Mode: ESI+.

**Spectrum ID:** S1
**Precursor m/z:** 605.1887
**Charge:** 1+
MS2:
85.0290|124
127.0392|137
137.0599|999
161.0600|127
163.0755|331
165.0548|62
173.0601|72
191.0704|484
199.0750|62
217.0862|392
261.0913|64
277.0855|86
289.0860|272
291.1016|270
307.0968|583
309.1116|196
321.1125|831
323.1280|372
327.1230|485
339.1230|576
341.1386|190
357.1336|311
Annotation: Likely formula C29H32O14 ([M+H]+, ion C29H33O14+). Eluted at 5.3 min.
Annotated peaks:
- 85.0290 = C4H5O2+
- 127.0392 = C6H7O3+
- 137.0599 = C8H9O2+
- 161.0600 = C10H9O2+
- 163.0755 = C10H11O2+
- 165.0548 = C9H9O3+
- 173.0601 = C11H9O2+
- 191.0704 = C11H11O3+
- 199.0750 = C13H11O2+
- 217.0862 = C13H13O3+
- 261.0913 = C18H13O2+
- 277.0855 = C18H13O3+
- 289.0860 = C19H13O3+
- 291.1016 = C19H15O3+
- 307.0968 = C19H15O4+
- 309.1116 = C19H17O4+
- 321.1125 = C20H17O4+
- 323.1280 = C20H19O4+
- 327.1230 = C19H19O5+
- 339.1230 = C20H19O5+
- 341.1386 = C20H21O5+
- 357.1336 = C20H21O6+

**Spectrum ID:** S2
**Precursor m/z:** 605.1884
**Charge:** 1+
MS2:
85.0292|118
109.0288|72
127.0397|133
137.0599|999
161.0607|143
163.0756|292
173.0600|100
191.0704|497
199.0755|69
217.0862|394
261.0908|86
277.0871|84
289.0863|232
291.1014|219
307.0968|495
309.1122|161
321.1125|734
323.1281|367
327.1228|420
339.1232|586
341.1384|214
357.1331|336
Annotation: Likely formula C29H32O14 ([M+H]+, ion C29H33O14+). Eluted at 5.3 min.
Annotated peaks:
- 85.0292 = C4H5O2+
- 109.0288 = C6H5O2+
- 127.0397 = C6H7O3+
- 137.0599 = C8H9O2+
- 161.0607 = C10H9O2+
- 163.0756 = C10H11O2+
- 173.0600 = C11H9O2+
- 191.0704 = C11H11O3+
- 199.0755 = C13H11O2+
- 217.0862 = C13H13O3+
- 261.0908 = C18H13O2+
- 277.0871 = C18H13O3+
- 289.0863 = C19H13O3+
- 291.1014 = C19H15O3+
- 307.0968 = C19H15O4+
- 309.1122 = C19H17O4+
- 321.1125 = C20H17O4+
- 323.1281 = C20H19O4+
- 327.1228 = C19H19O5+
- 339.1232 = C20H19O5+
- 341.1384 = C20H21O5+
- 357.1331 = C20H21O6+

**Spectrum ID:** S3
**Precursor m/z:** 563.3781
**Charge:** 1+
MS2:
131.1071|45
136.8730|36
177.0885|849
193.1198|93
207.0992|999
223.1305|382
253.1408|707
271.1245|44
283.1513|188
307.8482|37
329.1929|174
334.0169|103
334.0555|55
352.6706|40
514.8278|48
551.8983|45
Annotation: Tentative formulas, best first: C27H56NaO10+, score 0.27. Eluted at 5.3 min.

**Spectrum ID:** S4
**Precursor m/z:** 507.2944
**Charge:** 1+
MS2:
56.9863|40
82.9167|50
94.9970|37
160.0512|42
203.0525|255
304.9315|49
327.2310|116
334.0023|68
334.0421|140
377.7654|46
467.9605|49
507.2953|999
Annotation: Likely formula C26H44O8 ([M+Na]+, ion C26H44NaO8+). Likely class: Prenol lipids. A better scan would help confirm this. Eluted at 5.3 min.
Annotated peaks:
- 94.9970 = CH3O5+
- 160.0512 = C10H8O2+•
- 203.0525 = C6H12NaO6+
- 327.2310 = C20H32NaO2+
- 507.2953 = precursor

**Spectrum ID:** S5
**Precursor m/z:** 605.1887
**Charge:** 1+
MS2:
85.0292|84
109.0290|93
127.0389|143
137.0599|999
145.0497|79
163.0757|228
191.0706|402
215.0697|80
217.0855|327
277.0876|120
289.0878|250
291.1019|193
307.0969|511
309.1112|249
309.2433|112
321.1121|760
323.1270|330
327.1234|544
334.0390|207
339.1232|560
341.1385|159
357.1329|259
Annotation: Likely formula C29H32O14 ([M+H]+, ion C29H33O14+). Eluted at 5.4 min.
Annotated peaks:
- 85.0292 = C4H5O2+
- 109.0290 = C6H5O2+
- 127.0389 = C6H7O3+
- 137.0599 = C8H9O2+
- 145.0497 = C6H9O4+
- 163.0757 = C10H11O2+
- 191.0706 = C11H11O3+
- 215.0697 = C13H11O3+
- 217.0855 = C13H13O3+
- 277.0876 = C18H13O3+
- 289.0878 = C19H13O3+
- 291.1019 = C19H15O3+
- 307.0969 = C19H15O4+
- 309.1112 = C19H17O4+
- 321.1121 = C20H17O4+
- 323.1270 = C20H19O4+
- 327.1234 = C19H19O5+
- 339.1232 = C20H19O5+
- 341.1385 = C20H21O5+
- 357.1329 = C20H21O6+

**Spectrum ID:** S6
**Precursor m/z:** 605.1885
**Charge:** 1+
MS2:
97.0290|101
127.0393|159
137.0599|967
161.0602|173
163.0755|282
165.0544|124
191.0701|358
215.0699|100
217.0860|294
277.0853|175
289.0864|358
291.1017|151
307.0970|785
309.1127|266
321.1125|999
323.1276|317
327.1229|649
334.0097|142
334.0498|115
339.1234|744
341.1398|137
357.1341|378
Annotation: Likely formula C29H32O14 ([M+H]+, ion C29H33O14+). Eluted at 5.4 min.
Annotated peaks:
- 97.0290 = C5H5O2+
- 127.0393 = C6H7O3+
- 137.0599 = C8H9O2+
- 161.0602 = C10H9O2+
- 163.0755 = C10H11O2+
- 165.0544 = C9H9O3+
- 191.0701 = C11H11O3+
- 215.0699 = C13H11O3+
- 217.0860 = C13H13O3+
- 277.0853 = C18H13O3+
- 289.0864 = C19H13O3+
- 291.1017 = C19H15O3+
- 307.0970 = C19H15O4+
- 309.1127 = C19H17O4+
- 321.1125 = C20H17O4+
- 323.1276 = C20H19O4+
- 327.1229 = C19H19O5+
- 339.1234 = C20H19O5+
- 341.1398 = C20H21O5+
- 357.1341 = C20H21O6+

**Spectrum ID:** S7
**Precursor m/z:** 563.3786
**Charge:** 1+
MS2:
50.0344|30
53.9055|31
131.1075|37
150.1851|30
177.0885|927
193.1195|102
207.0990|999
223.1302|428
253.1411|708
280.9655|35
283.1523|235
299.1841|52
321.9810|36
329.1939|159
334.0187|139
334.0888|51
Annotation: Tentative formulas, best first: C27H56NaO10+, score 0.18. Eluted at 5.4 min.

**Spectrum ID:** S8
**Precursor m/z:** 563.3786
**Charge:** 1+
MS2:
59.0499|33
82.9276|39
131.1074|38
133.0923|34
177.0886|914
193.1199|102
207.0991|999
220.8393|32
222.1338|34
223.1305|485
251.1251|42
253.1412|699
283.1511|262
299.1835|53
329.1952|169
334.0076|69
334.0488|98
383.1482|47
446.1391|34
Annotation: Tentative formulas, best first: C27H56NaO10+, score 0.11. Eluted at 5.4 min.

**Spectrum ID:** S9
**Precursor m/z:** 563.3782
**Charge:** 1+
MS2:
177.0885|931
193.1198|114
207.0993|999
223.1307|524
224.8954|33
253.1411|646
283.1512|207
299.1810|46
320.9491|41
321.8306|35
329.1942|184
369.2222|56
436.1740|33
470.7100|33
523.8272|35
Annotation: Tentative formulas, best first: C27H56NaO10+, score 0.26. Eluted at 5.4 min.

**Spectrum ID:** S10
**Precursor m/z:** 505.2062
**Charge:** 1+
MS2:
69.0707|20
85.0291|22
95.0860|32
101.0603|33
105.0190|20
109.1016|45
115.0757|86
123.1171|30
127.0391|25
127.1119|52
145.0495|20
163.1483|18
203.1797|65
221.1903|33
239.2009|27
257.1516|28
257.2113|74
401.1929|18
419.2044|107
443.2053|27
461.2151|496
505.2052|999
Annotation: Likely formula C24H34O10 ([M+Na]+, ion C24H34NaO10+). Likely class: Prenol lipids. A better scan would help confirm this. Eluted at 5.4 min.
Annotated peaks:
- 85.0291 = C4H5O2+
- 95.0860 = C7H11+
- 101.0603 = C5H9O2+
- 105.0190 = C3H5O4+
- 109.1016 = C8H13+
- 115.0757 = C6H11O2+
- 123.1171 = C9H15+
- 127.0391 = C6H7O3+
- 127.1119 = C8H15O+
- 145.0495 = C6H9O4+
- 203.1797 = C15H23+
- 221.1903 = C15H25O+
- 239.2009 = C15H27O2+
- 257.1516 = C15H22NaO2+
- 257.2113 = C15H29O3+
- 419.2044 = C21H32NaO7+ (C3H2O3 lost)
- 443.2053 = C23H32NaO7+ (CH2O3 lost)
- 461.2151 = C23H34NaO8+ (CO2 lost)
- 505.2052 = precursor

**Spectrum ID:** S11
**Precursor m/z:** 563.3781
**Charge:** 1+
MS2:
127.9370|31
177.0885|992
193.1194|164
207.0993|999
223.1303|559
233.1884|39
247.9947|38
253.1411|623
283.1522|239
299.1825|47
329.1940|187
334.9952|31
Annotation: Tentative formulas, best first: C27H56NaO10+, score 0.21. Eluted at 5.5 min.

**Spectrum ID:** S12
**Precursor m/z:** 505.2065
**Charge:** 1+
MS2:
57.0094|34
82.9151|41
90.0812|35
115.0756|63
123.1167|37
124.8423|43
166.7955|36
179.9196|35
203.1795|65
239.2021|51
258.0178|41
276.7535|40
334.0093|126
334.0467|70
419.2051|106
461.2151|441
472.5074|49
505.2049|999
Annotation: Likely formula C24H34O10 ([M+Na]+, ion C24H34NaO10+). Likely class: Prenol lipids. A better scan would help confirm this. Eluted at 5.5 min.
Annotated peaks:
- 115.0756 = C6H11O2+
- 123.1167 = C9H15+
- 203.1795 = C15H23+
- 239.2021 = C15H27O2+
- 419.2051 = C21H32NaO7+ (C3H2O3 lost)
- 461.2151 = C23H34NaO8+ (CO2 lost)
- 505.2049 = precursor

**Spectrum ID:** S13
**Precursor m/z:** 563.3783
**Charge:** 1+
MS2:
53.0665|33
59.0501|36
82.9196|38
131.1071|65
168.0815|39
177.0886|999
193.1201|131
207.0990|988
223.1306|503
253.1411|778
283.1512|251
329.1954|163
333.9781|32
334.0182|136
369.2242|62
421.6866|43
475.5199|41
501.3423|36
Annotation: Small ions: 131.1071 C7H15O2+. Tentative formulas, best first: C27H56NaO10+, score 0.09. Eluted at 5.5 min.

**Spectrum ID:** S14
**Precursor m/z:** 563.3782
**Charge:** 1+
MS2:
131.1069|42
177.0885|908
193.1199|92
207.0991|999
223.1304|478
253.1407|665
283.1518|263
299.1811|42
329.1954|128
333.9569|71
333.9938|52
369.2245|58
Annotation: Tentative formulas, best first: C27H56NaO10+, score 0.25. Eluted at 5.5 min.

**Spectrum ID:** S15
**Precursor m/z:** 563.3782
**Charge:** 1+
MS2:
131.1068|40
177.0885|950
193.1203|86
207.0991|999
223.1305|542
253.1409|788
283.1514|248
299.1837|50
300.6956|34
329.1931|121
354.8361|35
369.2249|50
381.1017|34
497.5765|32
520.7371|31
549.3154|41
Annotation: Tentative formulas, best first: C27H56NaO10+, score 0.10. Eluted at 5.5 min.

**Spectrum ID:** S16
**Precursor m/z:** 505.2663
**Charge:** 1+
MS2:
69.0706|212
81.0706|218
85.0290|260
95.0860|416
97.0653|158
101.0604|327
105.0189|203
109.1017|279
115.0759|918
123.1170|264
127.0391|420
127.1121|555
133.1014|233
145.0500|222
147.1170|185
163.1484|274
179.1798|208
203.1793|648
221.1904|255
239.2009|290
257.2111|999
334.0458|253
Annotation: Small ions: 163.1484 C12H19+, 147.1170 C11H15+, 133.1014 C10H13+, 127.1121 C8H15O+, 123.1170 C9H15+, 115.0759 C6H11O2+, 109.1017 C8H13+, 105.0189 C3H5O4+, 101.0604 C5H9O2+, 97.0653 C6H9O+, 95.0860 C7H11+, 85.0290 C4H5O2+, 81.0706 C6H9+, 69.0706 C5H9+. Tentative formulas, best first: C24H41O11+, score 0.28. Eluted at 5.5 min.

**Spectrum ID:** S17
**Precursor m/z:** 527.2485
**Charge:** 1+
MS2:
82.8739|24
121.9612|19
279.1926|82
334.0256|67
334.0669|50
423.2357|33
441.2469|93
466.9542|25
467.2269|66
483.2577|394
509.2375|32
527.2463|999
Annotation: Tentative composition C24H40NaO11+. A better scan would help confirm this. Eluted at 5.5 min.
Annotated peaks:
- 279.1926 = C15H28NaO3+
- 423.2357 = C21H36NaO7+
- 441.2469 = C21H38NaO8+ (C3H2O3 lost)
- 467.2269 = C22H36NaO9+ (C2H4O2 lost)
- 483.2577 = C23H40NaO9+ (CO2 lost)
- 509.2375 = C24H38NaO10+ (H2O lost)
- 527.2463 = precursor

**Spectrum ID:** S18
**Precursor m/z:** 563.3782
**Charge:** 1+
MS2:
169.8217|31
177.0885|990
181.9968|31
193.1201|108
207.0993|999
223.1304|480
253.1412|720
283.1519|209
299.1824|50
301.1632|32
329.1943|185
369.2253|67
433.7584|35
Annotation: Tentative formulas, best first: C27H56NaO10+, score 0.10. Eluted at 5.5 min.

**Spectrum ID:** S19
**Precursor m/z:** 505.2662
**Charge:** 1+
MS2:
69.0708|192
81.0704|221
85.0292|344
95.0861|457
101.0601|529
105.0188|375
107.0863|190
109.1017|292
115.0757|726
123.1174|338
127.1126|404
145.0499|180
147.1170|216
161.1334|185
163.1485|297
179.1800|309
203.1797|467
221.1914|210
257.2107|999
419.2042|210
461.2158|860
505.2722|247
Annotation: Tentative composition C24H41O11+. A better scan would help confirm this. Eluted at 5.5 min.
Annotated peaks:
- 69.0708 = C5H9+
- 81.0704 = C6H9+
- 85.0292 = C4H5O2+
- 95.0861 = C7H11+
- 101.0601 = C5H9O2+
- 105.0188 = C3H5O4+
- 107.0863 = C8H11+
- 109.1017 = C8H13+
- 115.0757 = C6H11O2+
- 123.1174 = C9H15+
- 127.1126 = C8H15O+
- 145.0499 = C6H9O4+
- 147.1170 = C11H15+
- 161.1334 = C12H17+
- 163.1485 = C12H19+
- 179.1800 = C13H23+
- 203.1797 = C15H23+
- 221.1914 = C15H25O+
- 257.2107 = C15H29O3+

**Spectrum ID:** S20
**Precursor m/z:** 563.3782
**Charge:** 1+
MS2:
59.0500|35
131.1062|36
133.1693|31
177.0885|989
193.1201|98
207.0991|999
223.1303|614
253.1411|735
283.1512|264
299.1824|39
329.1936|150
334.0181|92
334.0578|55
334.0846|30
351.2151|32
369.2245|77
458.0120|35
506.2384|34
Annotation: Tentative formulas, best first: C27H56NaO10+, score 0.08. Eluted at 5.5 min.

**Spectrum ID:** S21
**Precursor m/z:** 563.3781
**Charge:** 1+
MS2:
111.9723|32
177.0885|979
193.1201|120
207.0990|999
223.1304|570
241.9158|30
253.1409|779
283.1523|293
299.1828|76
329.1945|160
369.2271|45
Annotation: Tentative formulas, best first: C27H56NaO10+, score 0.13. Eluted at 5.6 min.

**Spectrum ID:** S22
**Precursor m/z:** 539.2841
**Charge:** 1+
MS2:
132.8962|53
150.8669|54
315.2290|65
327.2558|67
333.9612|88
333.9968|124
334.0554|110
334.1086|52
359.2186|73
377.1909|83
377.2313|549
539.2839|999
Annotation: Tentative composition C26H44NaO10+. A better scan would help confirm this. Eluted at 5.6 min.
Annotated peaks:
- 315.2290 = C19H32NaO2+
- 359.2186 = C20H32NaO4+
- 377.2313 = C20H34NaO5+
- 539.2839 = precursor

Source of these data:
Source: Nicotiana tabacum
MS platform: Orbitrap Fusion
Material: stem
Setting: botanical garden, adult live plants
Data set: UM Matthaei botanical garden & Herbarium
Keywords: Plant peptides
